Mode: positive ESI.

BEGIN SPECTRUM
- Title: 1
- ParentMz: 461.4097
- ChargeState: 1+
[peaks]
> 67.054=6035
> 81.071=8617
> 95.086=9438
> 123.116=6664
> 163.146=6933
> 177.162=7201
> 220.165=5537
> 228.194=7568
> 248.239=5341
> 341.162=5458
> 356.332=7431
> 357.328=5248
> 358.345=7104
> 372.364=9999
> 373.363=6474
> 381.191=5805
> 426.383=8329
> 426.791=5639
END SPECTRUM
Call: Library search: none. Formula: undetermined. By mass alone: 123.116 C9H15+, 95.086 C7H11+, 67.054 C5H7+. RT = 5.0 min

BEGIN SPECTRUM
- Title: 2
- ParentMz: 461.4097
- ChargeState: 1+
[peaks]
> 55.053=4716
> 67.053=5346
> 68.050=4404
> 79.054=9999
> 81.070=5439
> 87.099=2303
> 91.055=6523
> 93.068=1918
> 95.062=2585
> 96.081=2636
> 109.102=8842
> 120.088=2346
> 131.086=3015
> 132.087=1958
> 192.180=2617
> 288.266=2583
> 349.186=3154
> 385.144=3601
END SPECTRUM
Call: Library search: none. Formula: undetermined. By mass alone: 131.086 C10H11+, 109.102 C8H13+, 96.081 C6H10N+, 81.070 C6H9+, 79.054 C6H7+, 68.050 C4H6N+, 55.053 C4H7+. RT = 5.0 min

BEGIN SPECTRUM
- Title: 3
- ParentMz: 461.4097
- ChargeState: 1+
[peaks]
> 55.054=2729 <C4H7+>
> 56.048=3154
> 67.055=4997 <C5H7+>
> 69.069=3923 <C5H9+>
> 81.069=9999 <C6H9+>
> 82.065=5126 <C5H8N+>
> 83.086=1516 <C6H11+>
> 93.071=1504
> 94.065=1761 <C6H8N+>
> 98.094=1811
> 107.087=1899
> 120.081=1102 <C8H10N+>
> 143.045=1153
> 145.087=1409
> 161.082=2099
> 190.036=2191
> 192.083=1159
> 218.188=3335
END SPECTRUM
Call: Tentative composition C29H53N2O2+. RT = 5.0 min

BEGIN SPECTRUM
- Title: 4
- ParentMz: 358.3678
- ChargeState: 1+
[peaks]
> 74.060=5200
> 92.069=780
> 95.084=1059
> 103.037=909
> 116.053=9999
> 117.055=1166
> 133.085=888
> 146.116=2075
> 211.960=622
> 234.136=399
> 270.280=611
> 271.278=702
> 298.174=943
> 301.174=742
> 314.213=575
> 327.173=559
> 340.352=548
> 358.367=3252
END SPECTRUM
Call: Tentative composition C22H48NO2+. Some main peaks are unassigned, so the spectrum may be mixed. RT = 5.0 min

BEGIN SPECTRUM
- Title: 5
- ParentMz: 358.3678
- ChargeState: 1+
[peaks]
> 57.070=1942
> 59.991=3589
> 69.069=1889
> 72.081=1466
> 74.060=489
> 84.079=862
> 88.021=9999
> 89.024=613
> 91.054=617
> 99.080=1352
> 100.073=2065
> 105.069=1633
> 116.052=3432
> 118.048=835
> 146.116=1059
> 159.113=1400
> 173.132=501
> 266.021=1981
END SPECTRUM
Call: Tentative composition C22H48NO2+. This scan alone may not settle the call. Some main peaks are unassigned, so the spectrum may be mixed. RT = 5.0 min

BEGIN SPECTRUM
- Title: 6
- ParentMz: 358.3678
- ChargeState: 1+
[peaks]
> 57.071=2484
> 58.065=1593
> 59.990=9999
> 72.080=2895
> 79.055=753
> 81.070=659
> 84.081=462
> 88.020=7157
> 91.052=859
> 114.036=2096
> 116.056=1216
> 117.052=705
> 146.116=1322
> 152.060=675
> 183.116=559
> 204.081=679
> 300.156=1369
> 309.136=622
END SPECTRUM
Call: Tentative composition C22H48NO2+. This scan alone may not settle the call. Some main peaks are unassigned, so the spectrum may be mixed. RT = 5.0 min

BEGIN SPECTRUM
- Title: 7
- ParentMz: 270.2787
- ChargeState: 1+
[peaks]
> 55.055=261
> 57.033=1435 <C3H5O+>
> 57.070=5590 <C4H9+>
> 58.065=9999 <C3H8N+>
> 69.071=1723 <C5H9+>
> 71.086=1700 <C5H11+>
> 72.080=1838 <C4H10N+>
> 81.034=1492
> 84.080=2868 <C5H10N+>
> 85.084=1339
> 94.063=565
> 102.090=918 <C5H12NO+>
> 128.061=467
> 137.109=1106
> 147.088=577
> 157.077=459
> 183.091=1830
END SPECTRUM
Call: Ion C17H36NO+, likely [M]+ of C17H36NO; structure open. RT = 5.0 min.
Ranked candidates for C17H36NO [M]+: dodecyl-[(E)-3-hydroxyprop-1-enyl]-dimethylazanium, CCCCCCCCCCCC[N+](C)(C)C=CCO, p=27%; dodecyl-dimethyl-(oxiran-2-ylmethyl)azanium, CCCCCCCCCCCC[N+](C)(C)CC1CO1, p=10%; dodecyl-dimethyl-(2-oxopropyl)azanium, CCCCCCCCCCCC[N+](C)(C)CC(C)=O, p=4%; other, p=59%

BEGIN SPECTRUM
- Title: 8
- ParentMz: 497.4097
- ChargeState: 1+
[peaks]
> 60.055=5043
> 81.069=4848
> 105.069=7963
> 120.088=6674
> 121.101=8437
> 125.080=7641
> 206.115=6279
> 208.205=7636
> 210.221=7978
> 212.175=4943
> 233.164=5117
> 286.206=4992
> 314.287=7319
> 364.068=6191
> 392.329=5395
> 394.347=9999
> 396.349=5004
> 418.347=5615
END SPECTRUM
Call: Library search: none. Formula: undetermined. By mass alone: 121.101 C9H13+. RT = 5.0 min

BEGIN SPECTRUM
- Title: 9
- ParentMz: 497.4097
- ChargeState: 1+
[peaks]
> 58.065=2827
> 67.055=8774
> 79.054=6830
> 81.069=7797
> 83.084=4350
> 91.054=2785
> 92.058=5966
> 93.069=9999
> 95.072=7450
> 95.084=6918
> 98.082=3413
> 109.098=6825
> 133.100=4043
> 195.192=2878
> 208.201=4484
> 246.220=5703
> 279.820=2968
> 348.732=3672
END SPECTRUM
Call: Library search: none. Formula: undetermined. By mass alone: 133.100 C10H13+, 91.054 C7H7+, 81.069 C6H9+, 79.054 C6H7+, 67.055 C5H7+, 58.065 C3H8N+. Often a marker: 91.054 (benzyl or tropylium); isomers are possible. RT = 5.0 min

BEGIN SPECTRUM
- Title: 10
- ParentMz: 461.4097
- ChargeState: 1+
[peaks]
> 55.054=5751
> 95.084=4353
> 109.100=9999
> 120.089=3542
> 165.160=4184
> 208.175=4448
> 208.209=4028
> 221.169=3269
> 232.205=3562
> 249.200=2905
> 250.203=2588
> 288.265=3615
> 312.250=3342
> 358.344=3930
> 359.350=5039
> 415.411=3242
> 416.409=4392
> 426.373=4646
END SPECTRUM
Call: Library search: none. Formula: undetermined. Precursor loses H2O + NH3 to 426.373. By mass alone: 55.054 C4H7+. RT = 5.0 min

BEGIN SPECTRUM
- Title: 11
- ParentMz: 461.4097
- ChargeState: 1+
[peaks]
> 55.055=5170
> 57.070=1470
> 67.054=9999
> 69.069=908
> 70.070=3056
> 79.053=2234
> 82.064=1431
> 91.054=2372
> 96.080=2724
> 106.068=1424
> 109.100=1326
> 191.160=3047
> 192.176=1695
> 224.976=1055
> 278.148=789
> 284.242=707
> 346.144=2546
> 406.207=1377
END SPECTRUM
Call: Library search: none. Formula: undetermined. By mass alone: 91.054 C7H7+, 79.053 C6H7+, 67.054 C5H7+, 57.070 C4H9+, 55.055 C4H7+. Often a marker: 91.054 (benzyl or tropylium); isomers are possible. RT = 5.0 min

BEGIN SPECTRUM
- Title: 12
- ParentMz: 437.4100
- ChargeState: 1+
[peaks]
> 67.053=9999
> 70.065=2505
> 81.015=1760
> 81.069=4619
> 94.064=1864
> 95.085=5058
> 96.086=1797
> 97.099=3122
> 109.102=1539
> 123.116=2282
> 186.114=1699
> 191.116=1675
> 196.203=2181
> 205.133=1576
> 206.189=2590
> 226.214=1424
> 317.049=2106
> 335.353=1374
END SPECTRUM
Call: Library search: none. Formula: undetermined. By mass alone: 123.116 C9H15+, 109.102 C8H13+, 95.085 C7H11+, 70.065 C4H8N+. Often a marker: 70.065 (proline immonium); isomers are possible. RT = 5.0 min

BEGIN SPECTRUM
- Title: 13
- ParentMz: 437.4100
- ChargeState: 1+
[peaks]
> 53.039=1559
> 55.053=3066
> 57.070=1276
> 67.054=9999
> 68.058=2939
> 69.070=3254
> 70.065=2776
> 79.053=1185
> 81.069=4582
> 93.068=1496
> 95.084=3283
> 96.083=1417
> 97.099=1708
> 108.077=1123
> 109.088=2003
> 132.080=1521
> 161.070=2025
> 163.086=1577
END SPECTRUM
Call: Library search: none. Formula: undetermined. By mass alone: 81.069 C6H9+, 70.065 C4H8N+, 69.070 C5H9+, 67.054 C5H7+, 57.070 C4H9+, 55.053 C4H7+. Often a marker: 70.065 (proline immonium); isomers are possible. RT = 5.0 min

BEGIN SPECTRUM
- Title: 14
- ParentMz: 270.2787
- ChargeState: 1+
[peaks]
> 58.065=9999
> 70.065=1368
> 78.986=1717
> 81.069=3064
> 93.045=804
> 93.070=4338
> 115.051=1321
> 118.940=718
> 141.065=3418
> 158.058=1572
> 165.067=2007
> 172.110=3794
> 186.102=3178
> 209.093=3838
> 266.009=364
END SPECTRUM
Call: Composition C17H36NO+; not identified further. This scan alone may not settle the call. Some main peaks are unassigned, so the spectrum may be mixed. RT = 5.1 min

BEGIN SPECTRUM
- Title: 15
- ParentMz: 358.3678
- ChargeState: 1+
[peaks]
> 56.050=2846 <C3H6N+>
> 57.070=9223 <C4H9+>
> 58.073=2863
> 59.068=645
> 59.990=5268
> 74.060=9999 <C3H8NO+>
> 83.084=1354
> 85.102=630 <C6H13+>
> 88.021=3188
> 89.060=875
> 91.055=888
> 95.084=934
> 116.053=6347
> 129.065=937
> 149.942=717
> 210.953=948
> 213.962=1293
> 270.278=1020 <C17H36NO+ (C5H12O lost)>
END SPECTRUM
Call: Tentative composition C22H48NO2+. RT = 5.1 min.
Ranked candidates for C22H44O2 [M+NH4]+: behenic-acid, CCCCCCCCCCCCCCCCCCCCCC(=O)O, p=24%; other, p=76%

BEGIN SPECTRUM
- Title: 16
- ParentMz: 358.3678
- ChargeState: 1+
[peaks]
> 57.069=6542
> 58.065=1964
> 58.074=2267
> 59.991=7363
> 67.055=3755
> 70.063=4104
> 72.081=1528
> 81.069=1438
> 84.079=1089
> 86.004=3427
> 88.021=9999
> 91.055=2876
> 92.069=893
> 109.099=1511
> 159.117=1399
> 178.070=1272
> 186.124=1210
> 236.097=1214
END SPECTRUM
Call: Tentative composition C22H48NO2+. Some main peaks are unassigned, so the spectrum may be mixed. RT = 5.1 min

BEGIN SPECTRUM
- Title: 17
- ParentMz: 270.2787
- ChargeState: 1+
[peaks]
> 57.033=506 <C3H5O+>
> 57.069=1548 <C4H9+>
> 58.065=2154 <C3H8N+>
> 67.053=902 <C5H7+>
> 71.084=937
> 84.081=418 <C5H10N+>
> 86.103=543
> 91.055=864
> 102.091=1717 <C5H12NO+>
> 141.922=716
> 150.057=373
> 162.879=805
> 173.135=581
> 203.130=904
> 212.236=533
> 213.244=272
> 254.247=656 <C16H32NO+ (CH4 lost)>
> 270.279=9999 <C17H36NO+ (precursor)>
END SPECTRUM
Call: Tentative composition C17H36NO+. RT = 5.1 min

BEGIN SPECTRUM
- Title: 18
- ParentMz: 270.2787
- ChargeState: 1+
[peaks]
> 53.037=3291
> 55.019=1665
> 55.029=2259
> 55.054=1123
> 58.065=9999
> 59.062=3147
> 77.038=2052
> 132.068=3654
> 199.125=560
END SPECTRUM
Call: Composition C17H36NO+; not identified further. This scan alone may not settle the call. RT = 5.1 min

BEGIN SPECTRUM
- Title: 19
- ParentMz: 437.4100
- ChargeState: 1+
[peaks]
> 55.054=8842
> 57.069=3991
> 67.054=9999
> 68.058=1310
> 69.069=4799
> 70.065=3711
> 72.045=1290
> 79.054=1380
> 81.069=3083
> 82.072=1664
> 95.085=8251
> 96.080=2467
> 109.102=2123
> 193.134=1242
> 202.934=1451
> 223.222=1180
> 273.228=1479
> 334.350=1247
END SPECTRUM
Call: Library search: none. Candidate ion formulas, none certain: C27H53N2O2+ 0.75. The first would be C27H52N2O2 as [M+H]+. If C27H53N2O2+: fragments: 193.134 C11H17N2O+, 109.102 C8H13+, 96.080 C6H10N+, 95.085 C7H11+, 81.069 C6H9+, 79.054 C6H7+, 72.045 C3H6NO+, 70.065 C4H8N+, 69.069 C5H9+, 67.054 C5H7+, 57.069 C4H9+, 55.054 C4H7+. RT = 5.1 min

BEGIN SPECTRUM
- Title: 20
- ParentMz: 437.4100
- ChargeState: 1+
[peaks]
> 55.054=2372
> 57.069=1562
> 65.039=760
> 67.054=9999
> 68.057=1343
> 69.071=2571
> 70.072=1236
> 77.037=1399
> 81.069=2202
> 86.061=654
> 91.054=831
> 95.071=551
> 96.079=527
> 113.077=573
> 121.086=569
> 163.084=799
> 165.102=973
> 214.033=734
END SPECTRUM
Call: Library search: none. Candidate ion formulas, none certain: C27H53N2O2+ 0.42. By mass alone: 121.086 C5H13O3+, 91.054 C7H7+, 86.061 C4H8NO+, 81.069 C6H9+, 67.054 C5H7+, 65.039 C5H5+, 57.069 C4H9+, 55.054 C4H7+. RT = 5.1 min

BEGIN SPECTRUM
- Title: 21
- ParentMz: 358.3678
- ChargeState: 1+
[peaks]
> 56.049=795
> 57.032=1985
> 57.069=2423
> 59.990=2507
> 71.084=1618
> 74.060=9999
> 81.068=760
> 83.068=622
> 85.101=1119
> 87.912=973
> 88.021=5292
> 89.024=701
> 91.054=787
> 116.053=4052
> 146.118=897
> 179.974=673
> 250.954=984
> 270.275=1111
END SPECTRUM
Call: Tentative composition C22H48NO2+. This scan alone may not settle the call. RT = 5.1 min

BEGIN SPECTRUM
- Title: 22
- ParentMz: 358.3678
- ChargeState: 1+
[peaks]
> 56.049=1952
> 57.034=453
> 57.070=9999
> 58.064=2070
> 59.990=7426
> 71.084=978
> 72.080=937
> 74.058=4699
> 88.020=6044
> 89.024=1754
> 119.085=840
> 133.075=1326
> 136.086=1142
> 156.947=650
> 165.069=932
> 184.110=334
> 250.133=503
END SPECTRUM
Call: Tentative composition C22H48NO2+. Some main peaks are unassigned, so the spectrum may be mixed. RT = 5.1 min

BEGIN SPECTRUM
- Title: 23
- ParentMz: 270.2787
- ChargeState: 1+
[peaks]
> 57.070=8881 <C4H9+>
> 58.066=9999 <C3H8N+>
> 59.069=1213
> 69.070=1617 <C5H9+>
> 81.070=1664 <C6H9+>
> 84.080=6288 <C5H10N+>
> 88.077=721
> 91.053=954
> 95.085=1797 <C7H11+>
> 100.076=712 <C5H10NO+>
> 102.090=2297
> 105.072=835
> 109.063=2290
> 115.051=2312
> 154.061=663
> 157.088=1514
> 188.090=770
> 258.090=618
END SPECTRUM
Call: Tentative composition C17H36NO+. RT = 5.1 min

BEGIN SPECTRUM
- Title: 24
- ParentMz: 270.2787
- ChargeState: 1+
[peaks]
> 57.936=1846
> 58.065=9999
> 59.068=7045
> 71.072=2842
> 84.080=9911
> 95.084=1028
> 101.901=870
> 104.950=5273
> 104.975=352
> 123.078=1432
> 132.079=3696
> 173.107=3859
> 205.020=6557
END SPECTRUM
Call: Tentative composition C17H36NO+. Some main peaks are unassigned, so the spectrum may be mixed. RT = 5.1 min

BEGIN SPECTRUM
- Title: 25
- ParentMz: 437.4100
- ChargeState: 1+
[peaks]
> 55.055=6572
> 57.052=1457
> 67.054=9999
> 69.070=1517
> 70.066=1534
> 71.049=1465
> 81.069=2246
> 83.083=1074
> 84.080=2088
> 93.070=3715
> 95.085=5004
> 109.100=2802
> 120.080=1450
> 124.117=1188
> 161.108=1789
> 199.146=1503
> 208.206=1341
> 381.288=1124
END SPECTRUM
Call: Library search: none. Candidate ion formulas, none certain: C27H53N2O2+ 0.42. By mass alone: 120.080 C8H10N+, 95.085 C7H11+, 93.070 C7H9+, 84.080 C5H10N+, 81.069 C6H9+, 70.066 C4H8N+, 69.070 C5H9+, 67.054 C5H7+, 55.055 C4H7+. Often a marker: 84.080 (lysine or pipecolate immonium), 70.066 (proline immonium); isomers are possible. RT = 5.1 min

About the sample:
Species: Tunicata
Instrument: 6545 Q-TOF LC/MS
Preparation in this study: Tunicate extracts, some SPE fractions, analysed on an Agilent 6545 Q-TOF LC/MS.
Study design: Tunicates (mainly Didemnum and Lissoclinum) were collected in 2018 and extracted for LC-MS/MS natural product profiling. The runs are specimen extracts, fractions and blanks.
Run details: method: Agilent 6545 Q-TOF LC/MS; material: tunicate
Dataset: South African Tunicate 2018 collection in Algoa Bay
